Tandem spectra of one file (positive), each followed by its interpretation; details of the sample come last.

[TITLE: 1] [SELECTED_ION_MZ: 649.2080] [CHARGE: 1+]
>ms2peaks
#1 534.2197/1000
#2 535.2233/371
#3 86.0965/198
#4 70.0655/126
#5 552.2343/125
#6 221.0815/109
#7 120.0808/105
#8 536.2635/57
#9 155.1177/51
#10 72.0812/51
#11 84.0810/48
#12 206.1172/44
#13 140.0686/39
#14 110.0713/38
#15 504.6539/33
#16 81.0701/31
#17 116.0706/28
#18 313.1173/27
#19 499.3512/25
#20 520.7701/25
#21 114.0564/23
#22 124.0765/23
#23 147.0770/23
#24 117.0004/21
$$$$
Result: Low-mass fragments fit 120.0808 C8H10N+, 86.0965 C5H12N+, 72.0812 C4H10N+, 70.0655 C4H8N+. Commonly read as 86.0965 (leucine or isoleucine immonium), though other structures fit. No confident formula. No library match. Elutes at 3.0 min.

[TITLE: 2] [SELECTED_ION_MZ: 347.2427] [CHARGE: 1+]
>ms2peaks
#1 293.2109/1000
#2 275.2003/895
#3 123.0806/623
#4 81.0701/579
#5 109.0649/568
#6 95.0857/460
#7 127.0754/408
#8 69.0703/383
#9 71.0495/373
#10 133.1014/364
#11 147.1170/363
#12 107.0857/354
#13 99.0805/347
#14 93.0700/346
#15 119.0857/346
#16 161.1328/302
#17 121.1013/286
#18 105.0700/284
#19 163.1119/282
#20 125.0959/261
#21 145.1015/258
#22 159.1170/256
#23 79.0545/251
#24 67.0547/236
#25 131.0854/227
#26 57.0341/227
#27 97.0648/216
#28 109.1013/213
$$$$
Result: Neutral losses: 3 H2O to 293.2109. Candidate ion formulas, none certain: C18H35O6+ 0.72. The first would be C18H34O6 as [M+H]+. If C18H35O6+: main product ions: 293.2109 C18H29O3+, 275.2003 C18H27O2+, 163.1119 C11H15O+, 161.1328 C12H17+, 159.1170 C12H15+, 147.1170 C11H15+, 145.1015 C11H13+, 133.1014 C10H13+, 131.0854 C10H11+, 127.0754 C7H11O2+, 125.0959 C8H13O+, 123.0806 C8H11O+, 121.1013 C9H13+, 119.0857 C9H11+, 109.1013 C8H13+, 109.0649 C7H9O+, 107.0857 C8H11+, 105.0700 C8H9+, 99.0805 C6H11O+, 97.0648 C6H9O+, 95.0857 C7H11+, 93.0700 C7H9+, 81.0701 C6H9+, 79.0545 C6H7+, 71.0495 C4H7O+, 69.0703 C5H9+, 67.0547 C5H7+, 57.0341 C3H5O+. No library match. Elutes at 3.0 min.

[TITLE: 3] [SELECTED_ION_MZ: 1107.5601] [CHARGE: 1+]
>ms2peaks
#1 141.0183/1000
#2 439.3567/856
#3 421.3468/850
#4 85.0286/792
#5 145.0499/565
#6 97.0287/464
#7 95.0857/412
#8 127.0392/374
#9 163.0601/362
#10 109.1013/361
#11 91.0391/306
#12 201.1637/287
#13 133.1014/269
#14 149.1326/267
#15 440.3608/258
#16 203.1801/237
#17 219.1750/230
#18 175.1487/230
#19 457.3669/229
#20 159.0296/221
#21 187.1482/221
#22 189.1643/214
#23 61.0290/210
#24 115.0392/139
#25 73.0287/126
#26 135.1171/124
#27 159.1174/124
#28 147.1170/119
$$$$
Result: [M+H]+ of C53H86O24; a weak lead is CC1(C)CC2C3=CCC4C5(C)CCC(OC6OC(C(=O)O)C(O)C(O)C6OC6OC(CO)C(O)C(O)C6OC6OC(CO)C(O)C(O)C6O)C(C)(CO)C5CCC4(C)C3(C)CCC2(C)C(OC2OCC(O)C(O)C2O)C1O or something close to it. Class: Prenol lipids. (p = 0.53). Elutes at 3.0 min.
Annotated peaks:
  m/z 457.3669 C30H49O3+
  m/z 439.3567 C30H47O2+
  m/z 421.3468 C30H45O+
  m/z 219.1750 C15H23O+
  m/z 203.1801 C15H23+
  m/z 201.1637 C15H21+
  m/z 189.1643 C14H21+
  m/z 187.1482 C14H19+
  m/z 175.1487 C13H19+
  m/z 163.0601 C6H11O5+
  m/z 159.1174 C12H15+
  m/z 159.0296 C6H7O5+
  m/z 149.1326 C11H17+
  m/z 147.1170 C11H15+
  m/z 145.0499 C6H9O4+
  m/z 141.0183 C6H5O4+
  m/z 135.1171 C10H15+
  m/z 133.1014 C10H13+
  m/z 127.0392 C6H7O3+
  m/z 115.0392 C5H7O3+
  m/z 109.1013 C8H13+
  m/z 97.0287 C5H5O2+
  m/z 95.0857 C7H11+
  m/z 91.0391 C3H7O3+
  m/z 85.0286 C4H5O2+
  m/z 73.0287 C3H5O2+
  m/z 61.0290 C2H5O2+
Candidates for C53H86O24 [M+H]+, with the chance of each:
  Soyasaponin A2, CC1(C)CC2C3=CCC4C5(C)CCC(OC6OC(C(=O)O)C(O)C(O)C6OC6OC(CO)C(O)C(O)C6O)C(C)(CO)C5CCC4(C)C3(C)CCC2(C)C(OC2OCC(O)C(OC3OC(CO)C(O)C(O)C3O)C2O)C1O: 0.30
  CC1(C)CC2C3=CCC4C5(C)CCC(OC6OC(C(=O)O)C(O)C(O)C6OC6OC(CO)C(O)C(O)C6O)C(C)(CO)C5CCC4(C)C3(C)CCC2(C)C(OC2OCC(O)C(O)C2OC2OC(CO)C(O)C(O)C2O)C1O: 0.12
  CC1(C)CC2C3=CCC4C5(C)CCC(OC6OC(C(=O)O)C(O)C(O)C6OC6OC(CO)C(O)C(O)C6OC6OC(CO)C(O)C(O)C6O)C(C)(CO)C5CCC4(C)C3(C)CCC2(C)C(OC2OCC(O)C(O)C2O)C1O: 0.06
  CC1(C)CC(O)C2(CO)C(O)CC3(C)C(=CCC4C5(C)CCC(OC6OC(C(=O)O)C(O)C(OC7OCC(O)C(O)C7OC7OC(CO)C(O)C(O)C7O)C6OC6OC(CO)C(O)C(O)C6O)C(C)(C)C5CCC43C)C2C1: 0.06
  not listed: 0.46

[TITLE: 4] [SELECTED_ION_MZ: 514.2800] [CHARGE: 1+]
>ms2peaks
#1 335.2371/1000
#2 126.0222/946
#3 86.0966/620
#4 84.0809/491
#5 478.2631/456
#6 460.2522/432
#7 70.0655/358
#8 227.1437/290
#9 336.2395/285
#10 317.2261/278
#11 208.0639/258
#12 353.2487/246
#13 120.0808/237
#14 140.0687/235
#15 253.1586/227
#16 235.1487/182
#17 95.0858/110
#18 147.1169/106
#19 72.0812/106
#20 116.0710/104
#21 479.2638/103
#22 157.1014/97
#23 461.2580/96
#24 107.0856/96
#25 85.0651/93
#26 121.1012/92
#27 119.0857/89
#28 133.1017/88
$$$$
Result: Ion C26H44NO7S+, likely [M+H]+ of C26H43NO7S; structure open. Class: Steroids and steroid derivatives. (p = 0.89). Elutes at 3.0 min.
Annotated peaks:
  m/z 478.2631 C26H40NO5S+ loss of 2 H2O
  m/z 460.2522 C26H38NO4S+ loss of 3 H2O
  m/z 335.2371 C24H31O+
  m/z 317.2261 C24H29+
  m/z 253.1586 C18H21O+
  m/z 235.1487 C18H19+
  m/z 227.1437 C16H19O+
  m/z 208.0639 C7H14NO4S+
  m/z 157.1014 C12H13+
  m/z 147.1169 C11H15+
  m/z 133.1017 C10H13+
  m/z 126.0222 C2H8NO3S+
  m/z 121.1012 C9H13+
  m/z 120.0808 C8H10N+
  m/z 119.0857 C9H11+
  m/z 116.0710 C5H10NO2+
  m/z 107.0856 C8H11+
  m/z 95.0858 C7H11+
  m/z 86.0966 C5H12N+
  m/z 85.0651 C5H9O+
  m/z 84.0809 C5H10N+
  m/z 72.0812 C4H10N+
  m/z 70.0655 C4H8N+
Candidates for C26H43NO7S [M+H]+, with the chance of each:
  7-oxo-taurodeoxycholate, CC(CCC(=O)NCCS(=O)(=O)O)C1CCC2C3C(=O)CC4CC(O)CCC4(C)C3CC(O)C12C: 0.18
  CC(CCC(=O)NCCS(=O)(=O)O)C1CCC2C3C(=O)C(O)C4CC(O)CCC4(C)C3CCC12C (in silico): 0.04
  CC(CCC(=O)NCCS(=O)(=O)O)C1CC(O)C2=C3CCC4CC(O)CCC4(C)C3CC(O)C21C (in silico): 0.03
  not listed: 0.75

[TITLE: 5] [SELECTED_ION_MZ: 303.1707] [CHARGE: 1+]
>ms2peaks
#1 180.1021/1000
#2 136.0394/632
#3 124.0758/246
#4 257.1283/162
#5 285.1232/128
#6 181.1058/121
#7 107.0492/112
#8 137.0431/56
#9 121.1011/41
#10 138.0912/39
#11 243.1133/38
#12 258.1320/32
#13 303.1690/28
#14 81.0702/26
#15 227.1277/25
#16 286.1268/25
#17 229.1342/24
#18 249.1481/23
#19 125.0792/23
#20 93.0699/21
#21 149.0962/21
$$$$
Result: Ion formula probably C17H23N2O3+. (p = 0.62). Elutes at 3.0 min.
Annotated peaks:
  m/z 303.1690 C17H23N2O3+ precursor
  m/z 257.1283 C15H17N2O2+ loss of C2H6O
  m/z 180.1021 C10H14NO2+
  m/z 136.0394 C7H6NO2+
  m/z 124.0758 C7H10NO+
  m/z 121.1011 C9H13+
  m/z 107.0492 C7H7O+

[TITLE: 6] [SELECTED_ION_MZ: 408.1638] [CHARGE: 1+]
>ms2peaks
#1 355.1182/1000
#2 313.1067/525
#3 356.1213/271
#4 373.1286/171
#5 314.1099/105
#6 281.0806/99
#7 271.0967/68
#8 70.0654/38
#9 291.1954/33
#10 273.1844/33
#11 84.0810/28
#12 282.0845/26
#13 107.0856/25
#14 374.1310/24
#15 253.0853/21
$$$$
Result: Ion C20H26NO8+, likely [M+NH4]+ of C20H22O8; structure open. (p = 0.73). Elutes at 3.0 min.
Annotated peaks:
  m/z 373.1286 C20H21O7+ loss of H2O + NH3
  m/z 355.1182 C20H19O6+ loss of 2 H2O + NH3
  m/z 313.1067 C18H17O5+ loss of C2H9NO3
  m/z 281.0806 C17H13O4+
  m/z 271.0967 C16H15O4+
Candidates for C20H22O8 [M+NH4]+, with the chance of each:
  COc1cc(CCC(=O)O)cc(-c2cc(CCC(=O)O)cc(OC)c2O)c1O: 0.43
  COc1ccc(-c2c(C(=O)O)cc(OC)c(OC)c2OC)c(CCC(=O)O)c1: 0.05
  not listed: 0.52

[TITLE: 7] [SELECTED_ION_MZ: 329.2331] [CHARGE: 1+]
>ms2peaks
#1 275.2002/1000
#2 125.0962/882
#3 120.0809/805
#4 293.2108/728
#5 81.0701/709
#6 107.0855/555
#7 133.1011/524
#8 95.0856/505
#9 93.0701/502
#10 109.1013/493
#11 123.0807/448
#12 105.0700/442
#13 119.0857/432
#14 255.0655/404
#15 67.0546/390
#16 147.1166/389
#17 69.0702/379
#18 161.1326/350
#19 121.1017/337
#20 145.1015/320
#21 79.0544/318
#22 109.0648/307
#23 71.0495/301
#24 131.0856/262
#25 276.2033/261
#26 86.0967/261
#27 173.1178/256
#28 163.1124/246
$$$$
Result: Neutral losses: 2 H2O to 293.2108, 3 H2O to 275.2002. Low-mass fragments fit 173.1178 C9H17O3+, 121.1017 C9H13+, 120.0809 C8H10N+, 119.0857 C9H11+, 109.1013 C8H13+, 107.0855 C8H11+, 105.0700 C8H9+, 95.0856 C7H11+, 93.0701 C7H9+, 86.0967 C5H12N+, 81.0701 C6H9+, 79.0544 C6H7+, 69.0702 C5H9+, 67.0546 C5H7+. Commonly read as 120.0809 (phenylalanine immonium), 86.0967 (leucine or isoleucine immonium), though other structures fit. No confident formula. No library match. Elutes at 3.0 min.

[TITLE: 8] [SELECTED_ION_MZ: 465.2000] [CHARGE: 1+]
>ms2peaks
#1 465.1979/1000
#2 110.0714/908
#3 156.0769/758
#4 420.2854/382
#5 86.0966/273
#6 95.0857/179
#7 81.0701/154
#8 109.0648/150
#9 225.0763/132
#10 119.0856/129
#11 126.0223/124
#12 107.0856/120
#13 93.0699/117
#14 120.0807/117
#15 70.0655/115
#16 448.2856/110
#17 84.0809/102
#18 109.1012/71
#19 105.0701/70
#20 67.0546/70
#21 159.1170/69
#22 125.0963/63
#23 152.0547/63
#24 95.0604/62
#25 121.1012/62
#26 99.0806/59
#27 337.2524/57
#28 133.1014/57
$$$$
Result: Ion C24H30N2NaO6+, likely [M+Na]+ of C24H30N2O6; structure open. Class: Cinnamic acids and derivatives. Another ion of the same compound would help confirm this. (p = 0.86). Elutes at 3.0 min.
Annotated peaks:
  m/z 465.1979 C24H30N2NaO6+ precursor
  m/z 225.0763 C11H13O5+
  m/z 159.1170 C12H15+
  m/z 152.0547 C4H10NO5+
  m/z 133.1014 C10H13+
  m/z 125.0963 C8H13O+
  m/z 121.1012 C9H13+
  m/z 120.0807 C8H10N+
  m/z 119.0856 C9H11+
  m/z 109.1012 C8H13+
  m/z 109.0648 C7H9O+
  m/z 107.0856 C8H11+
  m/z 105.0701 C8H9+
  m/z 99.0806 C6H11O+
  m/z 95.0857 C7H11+
  m/z 95.0604 C5H7N2+
  m/z 93.0699 C7H9+
  m/z 86.0966 C5H12N+
  m/z 84.0809 C5H10N+
  m/z 81.0701 C6H9+
  m/z 70.0655 C4H8N+
  m/z 67.0546 C5H7+

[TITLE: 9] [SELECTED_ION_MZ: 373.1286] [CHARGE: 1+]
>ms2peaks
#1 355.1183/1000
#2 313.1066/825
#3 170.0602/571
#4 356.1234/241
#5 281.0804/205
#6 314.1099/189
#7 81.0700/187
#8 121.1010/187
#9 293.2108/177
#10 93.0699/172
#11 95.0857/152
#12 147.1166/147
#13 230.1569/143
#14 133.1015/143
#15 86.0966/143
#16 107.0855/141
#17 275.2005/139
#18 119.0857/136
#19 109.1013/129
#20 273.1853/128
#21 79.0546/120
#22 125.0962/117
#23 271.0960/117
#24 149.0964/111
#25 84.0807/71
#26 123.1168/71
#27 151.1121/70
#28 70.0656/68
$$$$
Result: Neutral losses: H2O to 355.1183, C2H4O2 to 313.1066. Low-mass fragments fit 147.1166 C11H15+, 133.1015 C10H13+, 123.1168 C9H15+, 121.1010 C9H13+, 119.0857 C9H11+, 109.1013 C8H13+, 107.0855 C8H11+, 95.0857 C7H11+, 93.0699 C7H9+, 86.0966 C5H12N+, 84.0807 C5H10N+, 81.0700 C6H9+, 79.0546 C6H7+, 70.0656 C4H8N+. Candidate ion formulas, none certain: C12H25N2O9S+ 0.15. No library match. Elutes at 3.1 min.

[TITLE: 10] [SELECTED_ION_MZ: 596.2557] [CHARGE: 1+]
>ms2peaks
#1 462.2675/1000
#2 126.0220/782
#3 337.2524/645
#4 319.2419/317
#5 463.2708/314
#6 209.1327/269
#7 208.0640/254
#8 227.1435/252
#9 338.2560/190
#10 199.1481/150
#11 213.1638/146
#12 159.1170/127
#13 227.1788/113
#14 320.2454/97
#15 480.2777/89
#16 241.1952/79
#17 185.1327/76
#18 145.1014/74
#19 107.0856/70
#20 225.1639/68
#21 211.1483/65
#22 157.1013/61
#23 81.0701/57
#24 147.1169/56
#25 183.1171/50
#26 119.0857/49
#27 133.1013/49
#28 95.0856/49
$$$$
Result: [M+H]+ of C26H45NO10S2; a weak lead is 3-Sulfocholyltaurine, CC(CCC(=O)NCCS(=O)(=O)O)C1CCC2C3C(O)CC4CC(OS(=O)(=O)O)CCC4(C)C3CC(O)C12C or something close to it. Class: Steroids and steroid derivatives. (p = 0.52). Elutes at 3.1 min.
Annotated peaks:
  m/z 480.2777 C22H42NO10+
  m/z 462.2675 C22H40NO9+
  m/z 337.2524 C24H33O+
  m/z 319.2419 C24H31+
  m/z 241.1952 C18H25+
  m/z 227.1788 C17H23+
  m/z 227.1435 C16H19O+
  m/z 225.1639 C17H21+
  m/z 213.1638 C16H21+
  m/z 211.1483 C16H19+
  m/z 209.1327 C16H17+
  m/z 208.0640 C7H14NO4S+
  m/z 199.1481 C15H19+
  m/z 185.1327 C14H17+
  m/z 183.1171 C14H15+
  m/z 159.1170 C12H15+
  m/z 157.1013 C12H13+
  m/z 147.1169 C11H15+
  m/z 145.1014 C11H13+
  m/z 133.1013 C10H13+
  m/z 126.0220 C2H8NO3S+
  m/z 119.0857 C9H11+
  m/z 107.0856 C8H11+
  m/z 95.0856 C7H11+
  m/z 81.0701 C6H9+
Candidates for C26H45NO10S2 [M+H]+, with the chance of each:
  3-Sulfocholyltaurine, CC(CCC(=O)NCCS(=O)(=O)O)C1CCC2C3C(O)CC4CC(OS(=O)(=O)O)CCC4(C)C3CC(O)C12C: 0.40
  CC(CCC(=O)NCCS(=O)(=O)O)C1CCC2C3C(OS(=O)(=O)O)CC4CC(O)CCC4(C)C3CC(O)C12C: 0.13
  CC(CCC(=O)NCCS(=O)(=O)O)C1CCC2C3C(OS(=O)(=O)O)C(O)C4CC(O)CCC4(C)C3CCC12C: 0.06
  not listed: 0.41

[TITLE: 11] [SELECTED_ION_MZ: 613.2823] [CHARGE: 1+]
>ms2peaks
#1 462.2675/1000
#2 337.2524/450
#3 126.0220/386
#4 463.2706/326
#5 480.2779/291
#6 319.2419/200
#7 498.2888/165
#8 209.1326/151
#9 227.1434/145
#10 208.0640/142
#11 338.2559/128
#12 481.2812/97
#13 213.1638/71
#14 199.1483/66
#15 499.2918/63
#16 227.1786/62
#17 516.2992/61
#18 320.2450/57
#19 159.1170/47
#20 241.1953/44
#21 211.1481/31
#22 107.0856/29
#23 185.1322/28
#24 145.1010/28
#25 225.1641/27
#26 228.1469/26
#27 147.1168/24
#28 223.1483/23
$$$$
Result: [M+NH4]+ of C26H45NO10S2; a weak lead is 3-Sulfocholyltaurine, CC(CCC(=O)NCCS(=O)(=O)O)C1CCC2C3C(O)CC4CC(OS(=O)(=O)O)CCC4(C)C3CC(O)C12C or something close to it. Class: Steroids and steroid derivatives. (p = 0.52). Elutes at 3.1 min.
Annotated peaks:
  m/z 516.2992 C26H46NO7S+ loss of H3NO3S
  m/z 498.2888 C23H48NO6S2+
  m/z 480.2779 C22H42NO10+
  m/z 462.2675 C22H40NO9+
  m/z 241.1953 C18H25+
  m/z 227.1786 C17H23+
  m/z 227.1434 C16H19O+
  m/z 213.1638 C16H21+
  m/z 208.0640 C7H14NO4S+
  m/z 199.1483 C15H19+
  m/z 159.1170 C12H15+
  m/z 126.0220 C2H8NO3S+
Candidates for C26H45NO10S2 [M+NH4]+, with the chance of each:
  3-Sulfocholyltaurine, CC(CCC(=O)NCCS(=O)(=O)O)C1CCC2C3C(O)CC4CC(OS(=O)(=O)O)CCC4(C)C3CC(O)C12C: 0.28
  CC(CCC(=O)NCCS(=O)(=O)O)C1CCC2C3C(OS(=O)(=O)O)CC4CC(O)CCC4(C)C3CC(O)C12C: 0.14
  CC(CCC(=O)NCCS(=O)(=O)O)C1CCC2C3C(O)CC4CC(O)CCC4(C)C3CC(OS(=O)(=O)O)C12C (in silico): 0.03
  not listed: 0.55

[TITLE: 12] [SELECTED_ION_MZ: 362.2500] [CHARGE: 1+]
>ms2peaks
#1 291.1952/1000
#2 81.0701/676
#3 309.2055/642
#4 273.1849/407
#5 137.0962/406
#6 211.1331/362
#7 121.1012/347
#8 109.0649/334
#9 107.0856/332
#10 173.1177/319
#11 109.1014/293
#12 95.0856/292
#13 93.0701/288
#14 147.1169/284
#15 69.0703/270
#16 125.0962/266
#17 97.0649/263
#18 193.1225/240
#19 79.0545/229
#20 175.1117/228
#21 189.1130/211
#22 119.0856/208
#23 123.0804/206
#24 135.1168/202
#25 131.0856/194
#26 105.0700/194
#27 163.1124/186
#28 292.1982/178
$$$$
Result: Low-mass fragments fit 163.1124 C11H15O+, 147.1169 C11H15+, 135.1168 C10H15+, 131.0856 C10H11+, 121.1012 C9H13+, 119.0856 C9H11+, 109.1014 C8H13+, 107.0856 C8H11+, 105.0700 C8H9+, 95.0856 C7H11+, 93.0701 C7H9+, 81.0701 C6H9+, 79.0545 C6H7+, 69.0703 C5H9+. No confident formula. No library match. Elutes at 3.1 min.

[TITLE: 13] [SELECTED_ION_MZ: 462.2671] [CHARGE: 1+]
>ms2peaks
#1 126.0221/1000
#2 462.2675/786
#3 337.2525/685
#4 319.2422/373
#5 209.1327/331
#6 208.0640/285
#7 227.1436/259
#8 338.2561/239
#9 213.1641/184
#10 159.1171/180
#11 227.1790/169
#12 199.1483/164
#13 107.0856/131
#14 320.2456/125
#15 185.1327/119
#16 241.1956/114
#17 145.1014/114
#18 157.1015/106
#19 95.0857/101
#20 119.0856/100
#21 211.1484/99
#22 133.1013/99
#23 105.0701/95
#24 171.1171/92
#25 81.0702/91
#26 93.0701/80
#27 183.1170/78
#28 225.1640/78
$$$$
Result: Ion formula probably C26H40NO4S+. (p = 0.64). Elutes at 3.1 min.
Annotated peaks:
  m/z 462.2675 C26H40NO4S+ precursor
  m/z 337.2525 C24H33O+
  m/z 319.2422 C24H31+
  m/z 241.1956 C18H25+
  m/z 227.1790 C17H23+
  m/z 227.1436 C16H19O+
  m/z 225.1640 C17H21+
  m/z 213.1641 C16H21+
  m/z 211.1484 C16H19+
  m/z 209.1327 C16H17+
  m/z 208.0640 C7H14NO4S+
  m/z 199.1483 C15H19+
  m/z 185.1327 C14H17+
  m/z 183.1170 C14H15+
  m/z 171.1171 C13H15+
  m/z 159.1171 C12H15+
  m/z 157.1015 C12H13+
  m/z 145.1014 C11H13+
  m/z 133.1013 C10H13+
  m/z 126.0221 C2H8NO3S+
  m/z 119.0856 C9H11+
  m/z 107.0856 C8H11+
  m/z 105.0701 C8H9+
  m/z 95.0857 C7H11+
  m/z 93.0701 C7H9+
  m/z 81.0702 C6H9+

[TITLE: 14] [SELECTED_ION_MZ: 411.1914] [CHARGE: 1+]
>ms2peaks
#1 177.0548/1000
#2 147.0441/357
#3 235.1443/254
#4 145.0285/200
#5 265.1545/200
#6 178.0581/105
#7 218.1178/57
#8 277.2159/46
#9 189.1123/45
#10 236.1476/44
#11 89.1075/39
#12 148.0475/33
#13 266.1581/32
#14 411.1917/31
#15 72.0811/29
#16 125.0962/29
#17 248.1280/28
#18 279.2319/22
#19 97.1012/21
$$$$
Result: Likely COc1cc(C=CC(=O)NCCCCNC(=O)C=Cc2ccc(O)cc2)ccc1O (C23H26N2O5, [M+H]+). Class: Cinnamic acids and derivatives. (p = 0.72). Elutes at 3.1 min.
Annotated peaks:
  m/z 411.1917 C23H27N2O5+ precursor
  m/z 265.1545 C14H21N2O3+
  m/z 235.1443 C13H19N2O2+ from *NCCCCNC(=O)C=Cc1ccc(O)cc1
  m/z 218.1178 C13H16NO2+ from *CCCCNC(=O)C=Cc1ccc(O)cc1
  m/z 189.1123 C9H17O4+
  m/z 177.0548 C10H9O3+ feruloyl acylium
  m/z 147.0441 C9H7O2+ coumaroyl acylium
  m/z 145.0285 C9H5O2+
Candidates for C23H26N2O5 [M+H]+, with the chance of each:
  COc1cc(C=CC(=O)NCCCCNC(=O)C=Cc2ccc(O)cc2)ccc1O: 0.72
  Coumaroyl feruloylputrescine, COc1cc(C=CC(=O)N(CCCCN)C(=O)C=Cc2ccc(O)cc2)ccc1O: 0.04
  not listed: 0.24

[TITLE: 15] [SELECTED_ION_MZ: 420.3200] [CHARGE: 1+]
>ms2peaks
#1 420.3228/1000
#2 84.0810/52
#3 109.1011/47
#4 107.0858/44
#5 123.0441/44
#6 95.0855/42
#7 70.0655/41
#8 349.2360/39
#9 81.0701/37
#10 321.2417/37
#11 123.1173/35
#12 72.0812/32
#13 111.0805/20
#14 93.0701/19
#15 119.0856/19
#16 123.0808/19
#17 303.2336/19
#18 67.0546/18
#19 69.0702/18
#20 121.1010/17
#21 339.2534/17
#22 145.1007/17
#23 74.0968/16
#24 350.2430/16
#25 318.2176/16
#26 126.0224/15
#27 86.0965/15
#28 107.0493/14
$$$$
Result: Low-mass fragments fit 145.1007 C11H13+, 123.1173 C9H15+, 121.1010 C9H13+, 119.0856 C9H11+, 109.1011 C8H13+, 107.0858 C8H11+, 95.0855 C7H11+, 93.0701 C7H9+, 86.0965 C5H12N+, 84.0810 C5H10N+, 81.0701 C6H9+, 74.0968 C4H12N+, 72.0812 C4H10N+, 70.0655 C4H8N+, 69.0702 C5H9+, 67.0546 C5H7+. Commonly read as 86.0965 (leucine or isoleucine immonium), 84.0810 (lysine or pipecolate immonium), 70.0655 (proline immonium), though other structures fit. No confident formula. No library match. Elutes at 3.1 min.

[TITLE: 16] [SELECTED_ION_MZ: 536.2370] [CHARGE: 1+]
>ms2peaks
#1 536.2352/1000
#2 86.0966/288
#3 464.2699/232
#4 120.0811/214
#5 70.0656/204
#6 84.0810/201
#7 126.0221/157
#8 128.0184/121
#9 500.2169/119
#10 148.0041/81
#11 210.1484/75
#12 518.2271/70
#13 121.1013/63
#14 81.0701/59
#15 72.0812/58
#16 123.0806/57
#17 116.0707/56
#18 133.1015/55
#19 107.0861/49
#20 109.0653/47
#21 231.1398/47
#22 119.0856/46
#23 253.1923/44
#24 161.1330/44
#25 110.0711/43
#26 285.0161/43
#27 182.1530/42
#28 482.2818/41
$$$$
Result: Neutral losses: H2O to 518.2271, 2 H2O to 500.2169. Low-mass fragments fit 161.1330 C12H17+, 133.1015 C10H13+, 121.1013 C9H13+, 120.0811 C8H10N+, 119.0856 C9H11+, 116.0707 C5H10NO2+, 109.0653 C7H9O+, 107.0861 C8H11+, 86.0966 C5H12N+, 84.0810 C5H10N+, 81.0701 C6H9+, 72.0812 C4H10N+, 70.0656 C4H8N+. Commonly read as 120.0811 (phenylalanine immonium), 86.0966 (leucine or isoleucine immonium), 84.0810 (lysine or pipecolate immonium), though other structures fit. No confident formula. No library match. Elutes at 3.2 min.

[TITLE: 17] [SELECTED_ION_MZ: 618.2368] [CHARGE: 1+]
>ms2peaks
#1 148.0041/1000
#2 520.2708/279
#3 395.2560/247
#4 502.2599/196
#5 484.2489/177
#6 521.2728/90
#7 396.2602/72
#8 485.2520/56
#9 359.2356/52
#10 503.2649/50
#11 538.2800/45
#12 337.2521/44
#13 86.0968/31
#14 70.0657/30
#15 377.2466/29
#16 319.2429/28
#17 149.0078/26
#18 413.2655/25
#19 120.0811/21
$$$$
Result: [M+Na]+ of C26H45NO10S2; a weak lead is 3-Sulfocholyltaurine, CC(CCC(=O)NCCS(=O)(=O)O)C1CCC2C3C(O)CC4CC(OS(=O)(=O)O)CCC4(C)C3CC(O)C12C or something close to it. Class: Steroids and steroid derivatives. (p = 0.52). Elutes at 3.2 min.
Annotated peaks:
  m/z 538.2800 C26H45NNaO7S+ loss of SO3
  m/z 520.2708 C26H43NNaO6S+ loss of H2O4S
Candidates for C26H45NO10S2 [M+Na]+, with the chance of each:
  3-Sulfocholyltaurine, CC(CCC(=O)NCCS(=O)(=O)O)C1CCC2C3C(O)CC4CC(OS(=O)(=O)O)CCC4(C)C3CC(O)C12C: 0.14
  CC(CCC(=O)NCCS(=O)(=O)O)C1CCC2C3C(OS(=O)(=O)O)CC4CC(O)CCC4(C)C3CC(O)C12C: 0.09
  CC(CCC(=O)NCCS(=O)(=O)O)C1CCC2C3C(OS(=O)(=O)O)C(O)C4CC(O)CCC4(C)C3CCC12C: 0.07
  not listed: 0.70

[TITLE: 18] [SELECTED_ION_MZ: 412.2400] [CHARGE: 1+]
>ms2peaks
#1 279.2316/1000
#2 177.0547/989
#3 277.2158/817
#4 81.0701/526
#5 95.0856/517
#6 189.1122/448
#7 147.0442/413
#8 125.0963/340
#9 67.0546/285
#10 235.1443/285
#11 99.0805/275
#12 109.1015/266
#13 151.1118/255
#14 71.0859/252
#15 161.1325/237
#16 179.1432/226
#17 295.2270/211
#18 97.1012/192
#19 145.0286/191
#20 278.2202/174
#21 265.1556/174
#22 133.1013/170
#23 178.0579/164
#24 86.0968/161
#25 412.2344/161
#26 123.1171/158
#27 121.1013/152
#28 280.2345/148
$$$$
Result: Low-mass fragments fit 161.1325 C12H17+, 133.1013 C10H13+, 123.1171 C9H15+, 121.1013 C9H13+, 109.1015 C8H13+, 97.1012 C7H13+, 95.0856 C7H11+, 86.0968 C5H12N+, 81.0701 C6H9+, 71.0859 C5H11+, 67.0546 C5H7+. Commonly read as 86.0968 (leucine or isoleucine immonium), though other structures fit. No confident formula. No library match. Elutes at 3.2 min.

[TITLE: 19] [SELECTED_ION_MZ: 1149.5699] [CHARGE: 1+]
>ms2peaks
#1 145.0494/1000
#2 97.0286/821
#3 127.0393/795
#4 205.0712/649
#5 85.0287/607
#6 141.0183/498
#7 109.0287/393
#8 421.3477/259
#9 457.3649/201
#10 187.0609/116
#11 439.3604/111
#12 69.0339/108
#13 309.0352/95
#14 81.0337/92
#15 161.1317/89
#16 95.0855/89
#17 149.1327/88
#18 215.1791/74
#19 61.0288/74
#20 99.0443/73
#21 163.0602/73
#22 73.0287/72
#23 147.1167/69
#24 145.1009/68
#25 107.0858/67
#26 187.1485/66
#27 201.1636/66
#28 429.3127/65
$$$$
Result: Ion formula C55H89O25+; adduct and structure open. This scan alone may not settle the call. (p = 0.95). Elutes at 3.2 min.
Annotated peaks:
  m/z 457.3649 C30H49O3+
  m/z 429.3127 C31H41O+
  m/z 421.3477 C30H45O+
  m/z 215.1791 C16H23+
  m/z 205.0712 C8H13O6+
  m/z 201.1636 C15H21+
  m/z 187.1485 C14H19+
  m/z 187.0609 C8H11O5+
  m/z 163.0602 C6H11O5+
  m/z 161.1317 C12H17+
  m/z 149.1327 C11H17+
  m/z 147.1167 C11H15+
  m/z 145.1009 C11H13+
  m/z 145.0494 C6H9O4+
  m/z 141.0183 C6H5O4+
  m/z 127.0393 C6H7O3+
  m/z 109.0287 C6H5O2+
  m/z 107.0858 C8H11+
  m/z 99.0443 C5H7O2+
  m/z 97.0286 C5H5O2+
  m/z 95.0855 C7H11+
  m/z 85.0287 C4H5O2+
  m/z 81.0337 C5H5O+
  m/z 73.0287 C3H5O2+
  m/z 69.0339 C4H5O+
  m/z 61.0288 C2H5O2+

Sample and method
Sample origin: Mus musculus
Acquired on: Q Exactive
Preparation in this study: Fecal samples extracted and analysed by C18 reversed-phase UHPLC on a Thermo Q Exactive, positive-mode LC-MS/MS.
Method: C18 RP UHPLC, Q Exactive, positive mode
Strain: C57BL/6N
Medium: regular chow diet
Treatment: sleep disruption
Latitude and longitude as deposited: 42.06 N, 87.67 W
Material: feces
Time: day 4 of sleep disruption
Study: ONR MouseStudy
Repository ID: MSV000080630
